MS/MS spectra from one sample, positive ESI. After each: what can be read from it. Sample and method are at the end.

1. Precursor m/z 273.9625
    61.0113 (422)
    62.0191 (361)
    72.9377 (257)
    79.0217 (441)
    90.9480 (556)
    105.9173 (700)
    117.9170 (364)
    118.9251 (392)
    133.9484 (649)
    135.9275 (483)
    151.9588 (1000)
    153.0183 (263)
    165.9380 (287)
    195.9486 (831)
Likely inorganic or metal-containing ion. Elutes at 1.3 min.

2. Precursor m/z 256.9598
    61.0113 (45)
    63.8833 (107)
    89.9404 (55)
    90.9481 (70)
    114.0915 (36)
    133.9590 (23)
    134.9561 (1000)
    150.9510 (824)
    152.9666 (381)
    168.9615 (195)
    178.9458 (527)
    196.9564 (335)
Likely inorganic or metal-containing ion. Elutes at 1.3 min.

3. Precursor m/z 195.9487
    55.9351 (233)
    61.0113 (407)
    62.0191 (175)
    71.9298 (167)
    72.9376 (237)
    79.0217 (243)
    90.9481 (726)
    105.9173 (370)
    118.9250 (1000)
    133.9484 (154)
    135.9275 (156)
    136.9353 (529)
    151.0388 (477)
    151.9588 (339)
Likely inorganic or metal-containing ion. Elutes at 1.3 min.

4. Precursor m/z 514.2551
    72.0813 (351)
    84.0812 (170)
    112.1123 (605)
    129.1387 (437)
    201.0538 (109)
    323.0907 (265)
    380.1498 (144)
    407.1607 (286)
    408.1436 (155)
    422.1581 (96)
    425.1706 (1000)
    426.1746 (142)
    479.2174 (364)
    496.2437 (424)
Low-mass fragments fit 129.1387 C7H17N2+, 112.1123 C7H14N+, 84.0812 C5H10N+, 72.0813 C4H10N+. Formula: undetermined. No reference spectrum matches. Elutes at 1.3 min.

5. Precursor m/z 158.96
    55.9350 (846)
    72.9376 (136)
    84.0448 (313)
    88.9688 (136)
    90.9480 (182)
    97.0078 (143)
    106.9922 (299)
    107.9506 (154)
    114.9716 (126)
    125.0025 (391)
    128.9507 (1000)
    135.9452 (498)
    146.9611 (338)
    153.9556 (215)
Likely inorganic or metal-containing ion. Elutes at 1.3 min.

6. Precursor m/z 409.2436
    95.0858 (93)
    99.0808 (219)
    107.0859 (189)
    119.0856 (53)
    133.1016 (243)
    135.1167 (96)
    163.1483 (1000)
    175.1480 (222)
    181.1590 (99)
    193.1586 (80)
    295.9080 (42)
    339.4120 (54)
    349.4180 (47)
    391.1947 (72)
Low-mass fragments fit 163.1483 C12H19+, 119.0856 C9H11+, 107.0859 C8H11+, 99.0808 C6H11O+, 95.0858 C7H11+. Formula: undetermined. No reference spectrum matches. Elutes at 1.4 min.

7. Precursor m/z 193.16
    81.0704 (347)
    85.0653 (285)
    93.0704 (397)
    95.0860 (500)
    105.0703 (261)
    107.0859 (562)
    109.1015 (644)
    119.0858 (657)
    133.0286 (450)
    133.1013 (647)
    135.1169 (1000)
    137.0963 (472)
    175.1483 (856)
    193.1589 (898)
Low-mass fragments fit 137.0963 C9H13O+, 119.0858 C9H11+, 109.1015 C8H13+, 107.0859 C8H11+, 105.0703 C8H9+, 95.0860 C7H11+, 93.0704 C7H9+, 85.0653 C5H9O+, 81.0704 C6H9+. Formula: undetermined. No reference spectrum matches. Elutes at 1.4 min.

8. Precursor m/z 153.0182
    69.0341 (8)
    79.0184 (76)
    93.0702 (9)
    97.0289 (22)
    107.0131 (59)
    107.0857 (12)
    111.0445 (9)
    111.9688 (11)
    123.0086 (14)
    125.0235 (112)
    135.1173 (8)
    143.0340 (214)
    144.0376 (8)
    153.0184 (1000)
Low-mass fragments fit 125.0235 C6H5O3+, 97.0289 C5H5O2+, 79.0184 C5H3O+. Formula: undetermined. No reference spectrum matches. Elutes at 1.4 min.

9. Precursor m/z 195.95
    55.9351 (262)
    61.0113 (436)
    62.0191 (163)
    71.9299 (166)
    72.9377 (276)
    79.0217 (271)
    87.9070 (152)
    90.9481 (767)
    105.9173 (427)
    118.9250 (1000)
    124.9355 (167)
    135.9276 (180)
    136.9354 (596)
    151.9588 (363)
Likely inorganic or metal-containing ion. Elutes at 1.4 min.

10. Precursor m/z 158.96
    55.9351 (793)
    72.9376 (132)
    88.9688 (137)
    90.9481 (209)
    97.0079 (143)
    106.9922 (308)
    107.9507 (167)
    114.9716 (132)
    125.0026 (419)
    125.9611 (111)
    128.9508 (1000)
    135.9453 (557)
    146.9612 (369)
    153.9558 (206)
Likely inorganic or metal-containing ion. Elutes at 1.4 min.

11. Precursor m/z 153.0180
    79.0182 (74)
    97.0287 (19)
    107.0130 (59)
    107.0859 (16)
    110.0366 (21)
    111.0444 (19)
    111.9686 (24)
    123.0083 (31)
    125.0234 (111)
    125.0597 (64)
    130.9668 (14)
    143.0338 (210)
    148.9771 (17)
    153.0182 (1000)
Low-mass fragments fit 125.0234 C6H5O3+, 97.0287 C5H5O2+, 79.0182 C5H3O+. Formula: undetermined. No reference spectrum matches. Elutes at 1.5 min.

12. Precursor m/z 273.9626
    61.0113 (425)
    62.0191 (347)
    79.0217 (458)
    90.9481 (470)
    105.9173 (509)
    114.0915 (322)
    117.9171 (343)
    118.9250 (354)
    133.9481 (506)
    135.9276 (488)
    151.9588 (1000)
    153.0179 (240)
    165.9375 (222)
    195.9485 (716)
Likely inorganic or metal-containing ion. Elutes at 1.5 min.

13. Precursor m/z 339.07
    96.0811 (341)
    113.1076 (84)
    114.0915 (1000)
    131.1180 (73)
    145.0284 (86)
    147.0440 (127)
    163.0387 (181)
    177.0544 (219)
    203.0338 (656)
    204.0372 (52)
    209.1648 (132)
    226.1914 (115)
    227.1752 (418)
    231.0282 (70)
Low-mass fragments fit 131.1180 C6H15N2O+, 114.0915 C6H12NO+, 113.1076 C6H13N2+, 96.0811 C6H10N+. Formula: undetermined. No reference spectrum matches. Elutes at 1.5 min.

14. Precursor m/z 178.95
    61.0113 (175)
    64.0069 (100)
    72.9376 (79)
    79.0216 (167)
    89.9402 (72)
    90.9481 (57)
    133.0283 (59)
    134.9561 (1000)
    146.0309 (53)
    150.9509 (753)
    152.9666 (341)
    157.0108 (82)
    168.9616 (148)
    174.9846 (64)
Likely inorganic or metal-containing ion. Elutes at 1.5 min.

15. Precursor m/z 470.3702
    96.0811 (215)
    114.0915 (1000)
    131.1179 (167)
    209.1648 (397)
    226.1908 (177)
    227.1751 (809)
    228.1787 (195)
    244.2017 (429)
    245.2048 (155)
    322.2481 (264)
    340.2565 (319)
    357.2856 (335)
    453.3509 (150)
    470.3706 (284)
Low-mass fragments fit 131.1179 C6H15N2O+, 114.0915 C6H12NO+, 96.0811 C6H10N+. Formula: undetermined. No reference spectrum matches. Elutes at 1.5 min.

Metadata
Source: Euphorbiaceae
Instrument: Q-Exactive Plus
Study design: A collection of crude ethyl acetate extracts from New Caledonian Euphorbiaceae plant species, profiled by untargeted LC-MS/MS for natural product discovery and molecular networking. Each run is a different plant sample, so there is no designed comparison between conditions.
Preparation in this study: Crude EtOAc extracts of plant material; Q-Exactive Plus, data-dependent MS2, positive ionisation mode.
Material: plant crude extract
Setting: New Caledonia
Method: Q-Exactive Plus, ddMS2, positive mode
Extract: ethyl acetate
Title: New Caledonian Euphorbiaceae part1
Tags: euphorbiaceae, new-caledonia
